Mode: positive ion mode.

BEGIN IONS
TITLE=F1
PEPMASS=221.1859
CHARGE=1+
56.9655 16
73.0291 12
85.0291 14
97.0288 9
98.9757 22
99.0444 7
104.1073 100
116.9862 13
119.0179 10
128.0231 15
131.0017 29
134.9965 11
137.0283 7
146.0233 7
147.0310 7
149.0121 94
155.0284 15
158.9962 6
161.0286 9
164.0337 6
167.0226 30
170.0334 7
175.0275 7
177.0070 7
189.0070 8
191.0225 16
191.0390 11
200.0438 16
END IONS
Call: Small ions: 104.1073 C5H14NO+. Observed at 0.3 min.

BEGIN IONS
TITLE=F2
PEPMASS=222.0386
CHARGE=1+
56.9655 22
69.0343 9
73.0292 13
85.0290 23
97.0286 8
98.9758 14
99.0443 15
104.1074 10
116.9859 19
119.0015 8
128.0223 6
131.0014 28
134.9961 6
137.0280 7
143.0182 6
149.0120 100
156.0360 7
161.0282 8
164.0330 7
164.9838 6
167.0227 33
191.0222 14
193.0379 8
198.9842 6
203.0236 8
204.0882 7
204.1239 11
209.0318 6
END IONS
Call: Small ions: 99.0443 C5H7O2+, 97.0286 C5H5O2+, 85.0290 C4H5O2+. Observed at 0.3 min.

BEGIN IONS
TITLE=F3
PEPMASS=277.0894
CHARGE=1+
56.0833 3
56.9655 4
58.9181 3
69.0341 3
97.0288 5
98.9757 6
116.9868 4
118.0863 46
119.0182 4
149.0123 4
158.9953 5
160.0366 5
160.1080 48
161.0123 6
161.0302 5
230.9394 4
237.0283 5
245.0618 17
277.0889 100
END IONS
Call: Best ion formula, uncertain: C9H18NaO8+. Another ion of the same compound would help confirm this. Observed at 0.3 min.

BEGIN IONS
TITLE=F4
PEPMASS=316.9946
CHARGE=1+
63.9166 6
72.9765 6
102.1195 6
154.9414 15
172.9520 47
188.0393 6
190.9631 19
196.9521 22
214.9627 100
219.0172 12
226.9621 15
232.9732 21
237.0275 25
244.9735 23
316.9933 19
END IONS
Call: Likely inorganic or metal-containing ion. Confidence 0.80. Observed at 0.3 min.

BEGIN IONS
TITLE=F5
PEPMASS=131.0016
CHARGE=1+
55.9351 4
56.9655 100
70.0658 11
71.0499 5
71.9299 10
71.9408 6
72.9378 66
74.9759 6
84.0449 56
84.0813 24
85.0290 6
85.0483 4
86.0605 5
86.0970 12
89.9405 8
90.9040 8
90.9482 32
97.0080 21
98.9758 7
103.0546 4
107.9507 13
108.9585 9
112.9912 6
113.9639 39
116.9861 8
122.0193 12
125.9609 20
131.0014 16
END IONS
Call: Likely inorganic or metal-containing ion. Confidence 0.80. Observed at 0.4 min.

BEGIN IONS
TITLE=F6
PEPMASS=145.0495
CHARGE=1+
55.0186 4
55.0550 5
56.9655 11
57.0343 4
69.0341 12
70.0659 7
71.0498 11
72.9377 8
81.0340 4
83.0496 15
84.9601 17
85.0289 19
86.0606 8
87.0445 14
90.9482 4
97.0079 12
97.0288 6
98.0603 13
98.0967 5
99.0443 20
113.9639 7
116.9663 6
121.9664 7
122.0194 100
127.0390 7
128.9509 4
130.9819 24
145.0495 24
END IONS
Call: Best ion formula, uncertain: C6H9O4+. Some main peaks are unassigned, so the spectrum may be mixed. Observed at 0.4 min.

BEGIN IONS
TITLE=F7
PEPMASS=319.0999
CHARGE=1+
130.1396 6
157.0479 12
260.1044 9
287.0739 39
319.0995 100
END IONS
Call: Best ion formula, uncertain: C11H20NaO9+. Confidence 0.81. Observed at 0.4 min.
Peak assignments: 319.0995 precursor; 287.0739 C10H16NaO8+ loss of CH4O; 157.0479 C5H10NaO4+ loss of C6H10O5

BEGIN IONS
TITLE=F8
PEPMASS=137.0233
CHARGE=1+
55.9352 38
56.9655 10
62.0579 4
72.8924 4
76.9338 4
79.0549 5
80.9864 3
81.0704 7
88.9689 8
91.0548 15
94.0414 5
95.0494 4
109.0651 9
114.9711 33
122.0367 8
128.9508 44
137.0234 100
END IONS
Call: Likely inorganic or metal-containing ion. Confidence 0.80. Observed at 0.8 min.

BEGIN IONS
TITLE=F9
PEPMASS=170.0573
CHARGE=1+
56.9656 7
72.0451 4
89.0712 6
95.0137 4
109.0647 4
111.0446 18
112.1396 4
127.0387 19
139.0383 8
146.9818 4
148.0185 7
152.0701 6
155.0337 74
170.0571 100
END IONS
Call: Small ions: 111.0446 C6H7O2+. Observed at 0.8 min.

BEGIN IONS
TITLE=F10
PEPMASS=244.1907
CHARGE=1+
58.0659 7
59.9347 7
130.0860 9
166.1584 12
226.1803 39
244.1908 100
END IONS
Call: C13H26NO3+; most likely C13H25NO3 as [M+H]+. No structure assigned. Confidence 0.73. Observed at 1.7 min.
Peak assignments: 244.1908 precursor; 226.1803 C13H24NO2+ loss of H2O; 166.1584 C11H20N+ loss of C2H6O3; 130.0860 C6H12NO2+ loss of C7H14O; 58.0659 C3H8N+ loss of C10H18O3

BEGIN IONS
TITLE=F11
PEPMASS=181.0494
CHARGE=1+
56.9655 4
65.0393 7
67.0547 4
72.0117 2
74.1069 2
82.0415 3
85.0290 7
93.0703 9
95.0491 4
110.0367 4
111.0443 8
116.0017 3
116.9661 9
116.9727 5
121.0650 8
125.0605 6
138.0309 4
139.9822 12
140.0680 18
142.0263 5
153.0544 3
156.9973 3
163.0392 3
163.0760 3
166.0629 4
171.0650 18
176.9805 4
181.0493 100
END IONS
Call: Ion formula C9H9O4+; adduct and structure open. Observed at 2.2 min.

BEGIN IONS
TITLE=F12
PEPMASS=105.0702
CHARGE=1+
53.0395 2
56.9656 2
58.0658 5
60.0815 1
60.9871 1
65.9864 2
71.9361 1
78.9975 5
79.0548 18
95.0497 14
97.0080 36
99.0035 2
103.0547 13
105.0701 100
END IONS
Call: Ion formula C8H9+; adduct and structure open. Observed at 2.4 min.

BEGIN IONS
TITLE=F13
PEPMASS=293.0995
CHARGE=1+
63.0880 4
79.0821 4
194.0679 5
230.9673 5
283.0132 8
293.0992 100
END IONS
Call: Best ion formula, uncertain: C13H18NaO6+. Another ion of the same compound would help confirm this. Observed at 2.5 min.

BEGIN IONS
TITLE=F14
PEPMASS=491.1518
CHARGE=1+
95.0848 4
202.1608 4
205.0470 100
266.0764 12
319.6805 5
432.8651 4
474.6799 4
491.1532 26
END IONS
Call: C22H28NaO11+; most likely C22H28O11 as [M+Na]+. No structure assigned. This scan alone may not settle the call. Confidence 0.91. Observed at 2.6 min.
Candidates for C22H28O11 [M+Na]+, with the chance of each: COc1cc(C(=O)C(CO)Oc2c(OC)cc(C(O)C(O)CO)cc2OC)cc(OC)c1O (in silico), p=0.17; none of these, p=0.83
Peak assignments: 491.1532 precursor; 266.0764 C11H15NaO6+•; 205.0470 C9H10NaO4+

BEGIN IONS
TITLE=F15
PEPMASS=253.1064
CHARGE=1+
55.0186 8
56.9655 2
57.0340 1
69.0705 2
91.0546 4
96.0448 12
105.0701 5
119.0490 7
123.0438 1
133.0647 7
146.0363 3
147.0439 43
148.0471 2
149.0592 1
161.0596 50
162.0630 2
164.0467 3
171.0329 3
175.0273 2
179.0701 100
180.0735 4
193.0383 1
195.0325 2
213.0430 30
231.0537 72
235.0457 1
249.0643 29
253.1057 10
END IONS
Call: C13H17O5+; most likely C13H16O5 as [M+H]+. No structure assigned. Confidence 0.85. Observed at 2.7 min.
Peak assignments: 253.1057 precursor; 179.0701 C10H11O3+ loss of C3H6O2; 161.0596 C10H9O2+ loss of C3H8O3; 147.0439 C9H7O2+ loss of C4H10O3; 133.0647 C9H9O+ loss of C4H8O4; 119.0490 C8H7O+ loss of C5H10O4; 105.0701 C8H9+ loss of C5H8O5; 55.0186 C3H3O+ loss of C10H14O4

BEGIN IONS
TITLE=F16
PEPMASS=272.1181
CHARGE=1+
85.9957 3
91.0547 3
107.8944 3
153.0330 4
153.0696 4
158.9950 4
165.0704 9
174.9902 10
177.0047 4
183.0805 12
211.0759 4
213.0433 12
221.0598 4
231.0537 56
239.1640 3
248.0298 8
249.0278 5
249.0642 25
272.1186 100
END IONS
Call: Small ions: 165.0704 C13H9+, 91.0547 C7H7+. Observed at 2.7 min.

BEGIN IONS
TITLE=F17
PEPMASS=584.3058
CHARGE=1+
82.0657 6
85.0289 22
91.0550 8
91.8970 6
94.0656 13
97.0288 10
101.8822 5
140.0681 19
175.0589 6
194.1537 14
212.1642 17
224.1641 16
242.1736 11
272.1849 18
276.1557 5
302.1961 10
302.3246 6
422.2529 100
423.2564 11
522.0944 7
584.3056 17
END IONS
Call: Small ions: 97.0288 C5H5O2+, 94.0656 C6H8N+, 85.0289 C4H5O2+, 82.0657 C5H8N+. Observed at 2.7 min.

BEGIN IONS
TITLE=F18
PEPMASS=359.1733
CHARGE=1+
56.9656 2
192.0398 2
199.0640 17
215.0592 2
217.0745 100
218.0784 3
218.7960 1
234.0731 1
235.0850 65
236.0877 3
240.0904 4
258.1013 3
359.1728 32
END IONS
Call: Likely metal adduct ion. Confidence 0.77. Observed at 2.8 min.

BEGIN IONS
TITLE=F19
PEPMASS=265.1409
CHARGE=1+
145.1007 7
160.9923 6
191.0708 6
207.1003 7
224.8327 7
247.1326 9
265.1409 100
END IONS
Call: Best ion formula, uncertain: C13H22NaO4+. The call may need more than this one scan. Observed at 2.9 min.

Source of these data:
Acquired on: Q Exactive
Sample: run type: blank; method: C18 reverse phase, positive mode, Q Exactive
Project: ONR Primary - Stool and Plasma
